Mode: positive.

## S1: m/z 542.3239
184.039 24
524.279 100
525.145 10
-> Ion formula probably C28H49NO7P+. This scan alone may not settle the call. Some main peaks are unassigned, so the spectrum may be mixed. RT = 364 s

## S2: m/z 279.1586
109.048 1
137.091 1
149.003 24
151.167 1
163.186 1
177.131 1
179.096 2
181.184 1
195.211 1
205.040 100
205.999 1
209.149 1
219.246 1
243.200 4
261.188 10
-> The ion is C16H23O4+. This scan alone may not settle the call. Some main peaks are unassigned, so the spectrum may be mixed. RT = 372 s

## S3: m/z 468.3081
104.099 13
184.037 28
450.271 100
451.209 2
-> The ion is C22H47NO7P+. This scan alone may not settle the call. RT = 376 s

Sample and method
Species: Homo sapiens
Acquired on: LTQ Velos ETD
Study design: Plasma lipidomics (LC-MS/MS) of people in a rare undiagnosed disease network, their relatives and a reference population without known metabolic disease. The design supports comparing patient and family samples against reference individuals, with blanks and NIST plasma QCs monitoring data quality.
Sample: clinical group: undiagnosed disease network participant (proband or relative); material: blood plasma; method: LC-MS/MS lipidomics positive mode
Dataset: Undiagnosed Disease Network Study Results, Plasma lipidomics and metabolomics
